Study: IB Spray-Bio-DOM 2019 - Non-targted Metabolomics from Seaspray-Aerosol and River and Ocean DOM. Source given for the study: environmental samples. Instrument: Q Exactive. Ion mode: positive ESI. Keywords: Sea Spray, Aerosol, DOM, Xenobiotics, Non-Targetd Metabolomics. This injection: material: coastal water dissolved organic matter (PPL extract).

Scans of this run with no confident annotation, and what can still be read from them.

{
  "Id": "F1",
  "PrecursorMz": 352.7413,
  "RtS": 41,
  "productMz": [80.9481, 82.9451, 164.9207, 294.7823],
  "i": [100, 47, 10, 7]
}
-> Likely inorganic or metal-containing ion. Estimated probability 0.80.

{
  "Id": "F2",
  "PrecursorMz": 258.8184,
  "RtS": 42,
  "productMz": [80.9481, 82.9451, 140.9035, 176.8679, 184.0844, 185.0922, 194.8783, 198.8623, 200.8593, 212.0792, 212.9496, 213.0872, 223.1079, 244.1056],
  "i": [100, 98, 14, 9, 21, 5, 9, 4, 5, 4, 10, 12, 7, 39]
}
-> Likely inorganic or metal-containing ion. This scan alone may not settle the call. Estimated probability 0.78.

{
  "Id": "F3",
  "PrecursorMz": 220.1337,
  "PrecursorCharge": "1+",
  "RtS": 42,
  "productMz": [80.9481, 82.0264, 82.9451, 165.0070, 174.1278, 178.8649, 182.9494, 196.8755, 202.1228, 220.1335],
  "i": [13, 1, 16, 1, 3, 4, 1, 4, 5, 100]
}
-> The ion is C13H18NO2+. This scan alone may not settle the call.

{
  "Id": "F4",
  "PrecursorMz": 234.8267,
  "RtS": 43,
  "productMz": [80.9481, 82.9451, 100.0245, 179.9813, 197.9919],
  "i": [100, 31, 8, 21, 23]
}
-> Likely inorganic or metal-containing ion. This scan alone may not settle the call. Estimated probability 0.78.

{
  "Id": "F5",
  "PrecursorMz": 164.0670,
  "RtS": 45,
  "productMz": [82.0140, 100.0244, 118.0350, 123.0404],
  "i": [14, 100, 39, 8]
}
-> Likely magnesium adduct ion: MgC6H10N3O+. Estimated probability 0.56.

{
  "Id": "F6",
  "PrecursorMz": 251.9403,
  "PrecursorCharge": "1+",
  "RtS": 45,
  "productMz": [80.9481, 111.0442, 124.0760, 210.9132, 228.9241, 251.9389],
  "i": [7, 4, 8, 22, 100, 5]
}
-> Likely inorganic or metal-containing ion. Estimated probability 0.80.

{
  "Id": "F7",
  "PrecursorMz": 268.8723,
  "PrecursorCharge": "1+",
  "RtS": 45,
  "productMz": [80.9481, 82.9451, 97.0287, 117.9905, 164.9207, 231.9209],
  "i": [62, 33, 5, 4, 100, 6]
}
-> Likely inorganic or metal-containing ion. Estimated probability 0.80.

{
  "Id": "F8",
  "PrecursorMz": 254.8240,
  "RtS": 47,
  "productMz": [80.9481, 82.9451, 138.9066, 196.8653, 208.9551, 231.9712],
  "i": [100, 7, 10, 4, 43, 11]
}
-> Likely inorganic or metal-containing ion. Estimated probability 0.80.
